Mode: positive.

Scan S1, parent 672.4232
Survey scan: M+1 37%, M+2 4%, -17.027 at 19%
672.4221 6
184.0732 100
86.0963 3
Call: Likely formula C35H62NO9P ([M+H]+, ion C35H63NO9P+). Likely class: Glycerophospholipids. Estimated probability 0.85. Observed at 3.6 min. Energy setting: 30.
Peak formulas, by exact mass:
  184.0732: C5H15NO4P+
  672.4221: C35H63NO9P+ (precursor)

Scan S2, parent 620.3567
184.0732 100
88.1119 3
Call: Ranked ion formulas (unconfirmed): C30H55NO10P+, score 0.13. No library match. The spectrum may be mixed. Observed at 3.6 min. Energy setting: 30.

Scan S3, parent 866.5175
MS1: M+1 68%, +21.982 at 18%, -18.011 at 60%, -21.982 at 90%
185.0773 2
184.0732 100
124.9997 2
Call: Ion formula probably C46H77NO12P+. Estimated probability 0.62. Observed at 3.5 min. Energy setting: 30.
Peak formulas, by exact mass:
  184.0732: C5H15NO4P+
Candidates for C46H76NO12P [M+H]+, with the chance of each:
  CCC=CCC(O)C=CC=CC=CC=CC(O)C(O)CCCC(=O)OCC(COP(=O)([O-])OCC[N+](C)(C)C)OC(=O)CCCCCCCCc1oc(CCC)c(C)c1C 22%
  CCC=CCC(O)C=CC=CC=CC=CC(O)C(O)CCCC(=O)OC(COC(=O)CCCCCCCCc1oc(CCC)c(C)c1C)COP(=O)([O-])OCC[N+](C)(C)C 20%
  other 58%

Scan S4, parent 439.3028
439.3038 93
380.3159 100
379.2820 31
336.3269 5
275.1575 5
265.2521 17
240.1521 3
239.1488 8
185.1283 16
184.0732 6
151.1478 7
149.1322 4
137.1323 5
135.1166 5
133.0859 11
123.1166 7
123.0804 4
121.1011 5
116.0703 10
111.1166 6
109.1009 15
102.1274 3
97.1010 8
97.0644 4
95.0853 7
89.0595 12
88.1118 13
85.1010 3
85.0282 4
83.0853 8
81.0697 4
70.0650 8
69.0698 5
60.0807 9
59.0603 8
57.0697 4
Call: Likely formula C23H44O6 ([M+Na]+, ion C23H44NaO6+). The spectrum may be mixed. Observed at 3.5 min. Energy setting: 30.

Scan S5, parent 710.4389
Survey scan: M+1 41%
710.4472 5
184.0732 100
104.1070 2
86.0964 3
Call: A weak lead: PS O-32:6, C38H64NO9P, [M+H]+. This scan alone may not settle the call. Estimated probability 0.67. Observed at 3.5 min. Energy setting: 30.
Peak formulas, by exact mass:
  184.0732: C5H15NO4P+

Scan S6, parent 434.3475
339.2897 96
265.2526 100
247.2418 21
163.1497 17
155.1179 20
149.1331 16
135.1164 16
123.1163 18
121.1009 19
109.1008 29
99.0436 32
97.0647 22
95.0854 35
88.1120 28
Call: Ion formula probably C23H48NO6+. Estimated probability 0.58. The spectrum may be mixed. Observed at 3.5 min. Energy setting: 30.
Peak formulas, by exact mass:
  95.0854: C7H11+
  97.0647: C6H9O+
  99.0436: C5H7O2+
  109.1008: C8H13+
  121.1009: C9H13+
  123.1163: C9H15+
  135.1164: C10H15+
  149.1331: C11H17+
  339.2897: C21H39O3+

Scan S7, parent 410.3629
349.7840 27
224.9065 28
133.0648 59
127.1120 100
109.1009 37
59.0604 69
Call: Ion formula probably C25H48NO3+. This scan alone may not settle the call. Estimated probability 0.73. The spectrum may be mixed. Observed at 3.5 min. Energy setting: 30.
Peak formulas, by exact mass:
  109.1009: C8H13+
  127.1120: C8H15O+
  133.0648: C9H9O+

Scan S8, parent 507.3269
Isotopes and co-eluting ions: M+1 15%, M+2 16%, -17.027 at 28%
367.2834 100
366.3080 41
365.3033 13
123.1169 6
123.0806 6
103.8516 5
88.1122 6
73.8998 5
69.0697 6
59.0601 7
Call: The ion is C25H49NO7P+. Likely class: Glycerophospholipids. The selected precursor is its M+1 isotope peak. Estimated probability 0.96. Observed at 3.5 min. Energy setting: 30.

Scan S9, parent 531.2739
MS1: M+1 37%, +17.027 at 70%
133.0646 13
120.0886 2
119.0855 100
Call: Ranked ion formulas (unconfirmed): C33H39O6+, score 0.84. Top candidate: [M+H]+ of C33H38O6. Assuming C33H39O6+: fragment formulas: 133.0646 C9H9O+, 119.0855 C9H11+. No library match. Observed at 3.6 min. Energy setting: 30.

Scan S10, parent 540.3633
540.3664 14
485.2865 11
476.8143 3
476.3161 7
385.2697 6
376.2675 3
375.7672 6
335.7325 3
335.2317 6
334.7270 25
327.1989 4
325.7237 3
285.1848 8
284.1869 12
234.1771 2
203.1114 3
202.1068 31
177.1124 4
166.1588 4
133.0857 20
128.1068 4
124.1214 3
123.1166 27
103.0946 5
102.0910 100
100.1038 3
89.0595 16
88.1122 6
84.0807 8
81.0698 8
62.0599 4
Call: Fragments with one fitting formula: 133.0857 C6H13O3+, 123.1166 C9H15+, 102.0910 C5H12NO+, 89.0595 C4H9O2+, 88.1122 C5H14N+, 84.0807 C5H10N+, 81.0698 C6H9+. Possible markers: 133.0857 (polyethylene glycol unit), 89.0595 (polyethylene glycol unit). Formula: undetermined. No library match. The spectrum may be mixed. Observed at 3.5 min. Energy setting: 30.

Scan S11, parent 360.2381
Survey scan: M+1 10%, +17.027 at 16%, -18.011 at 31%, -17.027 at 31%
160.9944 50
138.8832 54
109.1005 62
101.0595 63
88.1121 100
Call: Ion formula probably C18H34NO6+. This scan alone may not settle the call. Estimated probability 0.70. Observed at 3.6 min. Energy setting: 30.
Peak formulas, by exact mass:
  88.1121: C5H14N+
  101.0595: C5H9O2+
  109.1005: C8H13+

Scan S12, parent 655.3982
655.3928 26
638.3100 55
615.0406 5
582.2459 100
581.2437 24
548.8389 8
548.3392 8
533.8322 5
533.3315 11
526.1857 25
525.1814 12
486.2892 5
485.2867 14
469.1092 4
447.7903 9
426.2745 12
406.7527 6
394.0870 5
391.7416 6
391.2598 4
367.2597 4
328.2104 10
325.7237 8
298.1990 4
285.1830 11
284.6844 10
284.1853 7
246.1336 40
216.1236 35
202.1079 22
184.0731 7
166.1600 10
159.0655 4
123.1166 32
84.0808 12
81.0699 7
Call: Fragments with one fitting formula: 123.1166 C9H15+, 84.0808 C5H10N+, 81.0699 C6H9+. Formula: undetermined. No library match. The spectrum may be mixed. Observed at 3.5 min. Energy setting: 30.

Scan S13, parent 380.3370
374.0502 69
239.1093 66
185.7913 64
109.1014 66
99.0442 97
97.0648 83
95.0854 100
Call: [M+NH4]+ of C20H42O5; probably 3,6,9,12-Tetraoxatetracosan-1-ol, CCCCCCCCCCCCOCCOCCOCCOCCO or a near isomer. Likely class: Organooxygen compounds. This scan alone may not settle the call. Estimated probability 0.78. The spectrum may be mixed. Observed at 3.5 min. Energy setting: 30.
Peak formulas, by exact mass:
  95.0854: C7H11+
  97.0648: C6H9O+
  99.0442: C5H7O2+
  109.1014: C8H13+
Candidates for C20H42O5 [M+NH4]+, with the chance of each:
  3,6,9,12-Tetraoxatetracosan-1-ol, CCCCCCCCCCCCOCCOCCOCCOCCO 78%
  other 22%

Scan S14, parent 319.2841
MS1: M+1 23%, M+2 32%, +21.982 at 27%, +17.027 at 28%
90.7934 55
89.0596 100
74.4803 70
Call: The ion is C18H39O4+. This scan alone may not settle the call. Much of the strong signal is not assigned to this ion. Observed at 3.6 min. Energy setting: 30.

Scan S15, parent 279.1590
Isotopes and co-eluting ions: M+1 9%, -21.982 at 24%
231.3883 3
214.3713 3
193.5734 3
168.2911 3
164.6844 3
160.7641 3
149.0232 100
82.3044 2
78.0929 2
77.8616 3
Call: The ion is C16H23O4+. Likely class: Benzene and substituted derivatives. This scan alone may not settle the call. Estimated probability 0.98. Observed at 3.5 min. Energy setting: 30.
Peak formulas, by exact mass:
  149.0232: C8H5O3+
Candidates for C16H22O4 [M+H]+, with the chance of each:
  Dibutyl phthalate, CCCCOC(=O)c1ccccc1C(=O)OCCCC 29%
  Diisobutyl phthalate, CC(C)COC(=O)c1ccccc1C(=O)OCC(C)C 7%
  Octyl hydrogen phthalate, CCCCCCCCOC(=O)c1ccccc1C(=O)O 5%
  MEHP, CCCCC(CC)COC(=O)c1ccccc1C(=O)O 3%
  other 56%

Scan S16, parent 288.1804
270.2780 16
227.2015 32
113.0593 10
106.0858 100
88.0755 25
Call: Ion formula probably C14H26NO5+. This scan alone may not settle the call. Estimated probability 0.74. The spectrum may be mixed. Observed at 3.6 min. Energy setting: 30.
Peak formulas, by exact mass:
  88.0755: C4H10NO+
  106.0858: C4H12NO2+
  113.0593: C6H9O2+

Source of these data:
Acquired on: Thermo Orbitrap ID-X Tribrid
Method: positive mode lipidomics, C18
Run type: pooled QC
Sample: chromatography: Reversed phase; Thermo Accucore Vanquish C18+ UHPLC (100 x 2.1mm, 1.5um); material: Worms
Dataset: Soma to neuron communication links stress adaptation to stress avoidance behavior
